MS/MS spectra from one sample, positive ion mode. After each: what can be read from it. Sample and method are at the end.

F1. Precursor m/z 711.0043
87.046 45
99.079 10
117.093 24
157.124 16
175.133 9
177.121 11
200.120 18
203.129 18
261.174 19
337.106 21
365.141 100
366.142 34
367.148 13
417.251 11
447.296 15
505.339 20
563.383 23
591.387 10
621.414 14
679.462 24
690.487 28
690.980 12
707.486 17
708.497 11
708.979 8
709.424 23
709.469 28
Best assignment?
Fragments with one fitting formula: 117.093 C6H13O2+, 87.046 C4H7O2+. Retention 9.4 min.

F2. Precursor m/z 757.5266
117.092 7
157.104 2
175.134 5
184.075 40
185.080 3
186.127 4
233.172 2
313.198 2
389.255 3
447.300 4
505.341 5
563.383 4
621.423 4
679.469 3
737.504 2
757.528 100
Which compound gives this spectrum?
Ion formula probably C42H75N2NaO6P+. This ion alone may not settle the call. Retention 9.4 min.
Peaks: 757.528 = C42H75N2NaO6P+ precursor | 117.092 = C6H13O2+

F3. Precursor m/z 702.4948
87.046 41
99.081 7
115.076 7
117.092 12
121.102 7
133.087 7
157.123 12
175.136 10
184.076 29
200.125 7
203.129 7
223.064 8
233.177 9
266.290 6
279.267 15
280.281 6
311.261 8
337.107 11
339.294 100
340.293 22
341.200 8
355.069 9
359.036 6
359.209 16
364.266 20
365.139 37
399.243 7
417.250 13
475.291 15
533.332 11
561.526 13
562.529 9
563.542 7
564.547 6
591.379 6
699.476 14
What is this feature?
Fragments with one fitting formula: 121.102 C9H13+, 87.046 C4H7O2+. Retention 9.4 min.

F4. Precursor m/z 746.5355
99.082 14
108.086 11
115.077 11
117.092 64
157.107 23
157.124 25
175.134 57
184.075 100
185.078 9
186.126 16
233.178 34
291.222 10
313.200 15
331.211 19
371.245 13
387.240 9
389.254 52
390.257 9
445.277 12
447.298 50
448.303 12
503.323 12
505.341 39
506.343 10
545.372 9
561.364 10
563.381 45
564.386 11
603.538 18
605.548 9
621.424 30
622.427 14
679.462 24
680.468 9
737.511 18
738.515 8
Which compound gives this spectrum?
Formula candidates: C47H72NO6+ (score 0.09, explains 92%). Retention 9.4 min.

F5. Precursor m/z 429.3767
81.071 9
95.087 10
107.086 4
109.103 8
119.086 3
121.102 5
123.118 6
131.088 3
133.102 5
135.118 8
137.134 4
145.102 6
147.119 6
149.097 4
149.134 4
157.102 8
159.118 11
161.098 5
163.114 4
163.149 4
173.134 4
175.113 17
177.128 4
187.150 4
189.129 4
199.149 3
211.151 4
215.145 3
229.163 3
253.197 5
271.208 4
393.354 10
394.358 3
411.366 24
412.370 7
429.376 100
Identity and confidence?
[M+H]+ of C29H48O2; a weak lead is CCC(CCC(C)C1CCC2C3C(=O)C=C4CC(O)CCC4(C)C3CCC12C)C(C)C or something close to it. Retention 9.4 min.
Peaks: 429.376 = C29H49O2+ precursor | 411.366 = C29H47O+ | 393.354 = C29H45+ | 271.208 = C19H27O+ | 215.145 = C15H19O+ | 211.151 = C16H19+ | 199.149 = C15H19+ | 189.129 = C13H17O+ | 187.150 = C14H19+ | 177.128 = C12H17O+ | 175.113 = C12H15O+ | 173.134 = C13H17+ | 163.149 = C12H19+ | 163.114 = C11H15O+ | 161.098 = C11H13O+ | 159.118 = C12H15+ | 157.102 = C12H13+ | 149.134 = C11H17+ | 149.097 = C10H13O+ | 147.119 = C11H15+ | 145.102 = C11H13+ | 137.134 = C10H17+ | 135.118 = C10H15+ | 133.102 = C10H13+ | 131.088 = C10H11+ | 123.118 = C9H15+ | 121.102 = C9H13+ | 119.086 = C9H11+ | 109.103 = C8H13+ | 107.086 = C8H11+ | 95.087 = C7H11+ | 81.071 = C6H9+
Ranked candidates for C29H48O2 [M+H]+: CCC(CCC(C)C1CCC2C3C(=O)C=C4CC(O)CCC4(C)C3CCC12C)C(C)C 24% | 6alpha-hydroxystigmast-4-en-3-one, CCC(CCC(C)C1CCC2C3CC(O)C4=CC(=O)CCC4(C)C3CCC12C)C(C)C 10% | CCC(CCC(C)C1CCC2C3C(C=O)=C4CC(O)CCC4(C)C3CCC12C)C(C)C 5% | something else 61%

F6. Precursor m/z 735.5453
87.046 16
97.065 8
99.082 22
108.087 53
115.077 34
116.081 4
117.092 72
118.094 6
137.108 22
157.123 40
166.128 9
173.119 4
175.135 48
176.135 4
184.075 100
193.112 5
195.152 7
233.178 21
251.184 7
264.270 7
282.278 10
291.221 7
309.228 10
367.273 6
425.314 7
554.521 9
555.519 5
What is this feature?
Ion formula probably C42H76N2O6P+. This scan alone may not settle the call. Retention 9.4 min.
Peaks: 555.519 = C38H67O2+ | 282.278 = C18H36NO+ | 264.270 = C18H34N+ | 157.123 = C9H17O2+ | 117.092 = C6H13O2+ | 115.077 = C6H11O2+ | 99.082 = C6H11O+ | 97.065 = C6H9O+

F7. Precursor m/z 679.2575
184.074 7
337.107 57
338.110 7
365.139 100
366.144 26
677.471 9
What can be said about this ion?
Formula candidates: C33H43O15+ (score 0.23, explains 88%); C40H39O10+ (score 0.08, explains 88%). Retention 9.5 min.

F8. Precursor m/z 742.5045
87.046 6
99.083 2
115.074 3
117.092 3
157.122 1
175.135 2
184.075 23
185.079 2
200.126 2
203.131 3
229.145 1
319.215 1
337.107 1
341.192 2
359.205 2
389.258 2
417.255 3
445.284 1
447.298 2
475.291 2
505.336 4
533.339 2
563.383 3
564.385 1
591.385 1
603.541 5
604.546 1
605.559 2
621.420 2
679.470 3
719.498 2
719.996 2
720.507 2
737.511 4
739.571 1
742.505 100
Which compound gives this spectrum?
Fragments with one fitting formula: 99.083 C6H11O+, 87.046 C4H7O2+. Retention 9.6 min.

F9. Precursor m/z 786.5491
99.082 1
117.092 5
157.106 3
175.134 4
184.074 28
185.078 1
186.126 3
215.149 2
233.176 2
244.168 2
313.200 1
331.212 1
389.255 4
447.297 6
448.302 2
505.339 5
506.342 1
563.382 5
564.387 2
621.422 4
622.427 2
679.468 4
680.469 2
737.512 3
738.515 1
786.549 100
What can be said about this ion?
Ion formula probably C44H78NNaO7P+. This ion alone may not settle the call. Retention 9.6 min.
Peaks: 786.549 = C44H78NNaO7P+ precursor | 233.176 = C12H25O4+ | 186.126 = C11H17NNa+ | 175.134 = C9H19O3+ | 117.092 = C6H13O2+ | 99.082 = C6H11O+

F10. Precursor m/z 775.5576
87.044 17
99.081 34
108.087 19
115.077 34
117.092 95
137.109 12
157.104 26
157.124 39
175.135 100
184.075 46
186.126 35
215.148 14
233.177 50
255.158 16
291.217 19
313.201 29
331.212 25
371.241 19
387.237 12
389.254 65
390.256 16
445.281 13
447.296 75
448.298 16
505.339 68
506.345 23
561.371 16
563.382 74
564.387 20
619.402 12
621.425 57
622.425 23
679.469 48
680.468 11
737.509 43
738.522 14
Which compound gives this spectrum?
Fragments with one fitting formula: 137.109 C8H13N2+, 87.044 C4H7O2+. Retention 9.6 min.

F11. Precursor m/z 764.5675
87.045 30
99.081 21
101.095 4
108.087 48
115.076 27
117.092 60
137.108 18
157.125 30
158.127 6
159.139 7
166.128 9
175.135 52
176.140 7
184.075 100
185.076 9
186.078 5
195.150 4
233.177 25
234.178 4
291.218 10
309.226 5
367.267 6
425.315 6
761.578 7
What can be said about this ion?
Tentatively the lipid PC O-36:6 (C44H78NO7P, [M+H]+). This scan alone may not settle the call. Retention 9.7 min.
Peaks: 233.177 = C12H25O4+ | 175.135 = C9H19O3+ | 159.139 = C9H19O2+ | 157.125 = C9H17O2+ | 117.092 = C6H13O2+ | 115.076 = C6H11O2+ | 101.095 = C6H13O+ | 99.081 = C6H11O+ | 87.045 = C4H7O2+

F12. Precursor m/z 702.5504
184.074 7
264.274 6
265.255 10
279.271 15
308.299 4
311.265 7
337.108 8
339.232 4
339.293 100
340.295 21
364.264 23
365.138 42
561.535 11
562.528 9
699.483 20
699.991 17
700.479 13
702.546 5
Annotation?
Ion formula probably C39H77NO7P+. Class: Glycerophospholipids. This scan alone may not settle the call. Retention 9.7 min.
Peaks: 702.546 = C39H77NO7P+ precursor | 562.528 = C33H73NO3P+ | 561.535 = C34H74O3P+ | 279.271 = C19H35O+ | 265.255 = C18H33O+ | 184.074 = C5H15NO4P+

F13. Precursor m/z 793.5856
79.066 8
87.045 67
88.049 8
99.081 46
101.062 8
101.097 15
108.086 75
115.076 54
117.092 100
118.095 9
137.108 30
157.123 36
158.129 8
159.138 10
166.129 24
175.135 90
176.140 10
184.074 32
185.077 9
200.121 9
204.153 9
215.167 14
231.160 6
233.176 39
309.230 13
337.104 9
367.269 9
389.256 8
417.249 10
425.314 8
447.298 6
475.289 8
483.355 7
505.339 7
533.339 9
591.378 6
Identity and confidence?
Fragments with one fitting formula: 137.108 C8H13N2+, 101.062 C5H9O2+, 87.045 C4H7O2+. Retention 9.9 min.

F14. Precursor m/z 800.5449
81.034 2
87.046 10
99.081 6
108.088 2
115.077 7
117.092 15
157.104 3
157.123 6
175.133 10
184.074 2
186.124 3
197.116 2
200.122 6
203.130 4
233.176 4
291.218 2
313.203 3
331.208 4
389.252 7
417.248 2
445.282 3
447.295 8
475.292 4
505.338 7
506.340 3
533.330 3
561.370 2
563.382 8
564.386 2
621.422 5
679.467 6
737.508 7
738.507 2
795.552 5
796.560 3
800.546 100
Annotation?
Fragments with one fitting formula: 87.046 C4H7O2+. Retention 9.9 min.

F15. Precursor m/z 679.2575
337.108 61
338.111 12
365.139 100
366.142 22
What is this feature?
Formula candidates: C33H43O15+ (score 0.33, explains 87%). Retention 10.0 min.

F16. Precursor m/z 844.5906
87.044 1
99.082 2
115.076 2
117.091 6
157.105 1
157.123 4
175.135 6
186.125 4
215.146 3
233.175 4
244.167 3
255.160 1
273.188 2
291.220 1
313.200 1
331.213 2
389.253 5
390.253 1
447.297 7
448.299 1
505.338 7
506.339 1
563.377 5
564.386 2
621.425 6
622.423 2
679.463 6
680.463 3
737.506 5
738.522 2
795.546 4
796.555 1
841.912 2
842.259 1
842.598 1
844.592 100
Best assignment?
Fragments with one fitting formula: 99.082 C6H11O+, 87.044 C4H7O2+. Retention 10.0 min.

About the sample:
Sample origin: Homo sapiens
MS platform: maXis
Preparation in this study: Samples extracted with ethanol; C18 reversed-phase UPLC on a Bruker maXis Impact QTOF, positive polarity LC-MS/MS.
Clinical group: healthy late preterm infant
Material: oral cavity swab
Method: C18 RP-UPLC maXis Impact positive mode
Keywords: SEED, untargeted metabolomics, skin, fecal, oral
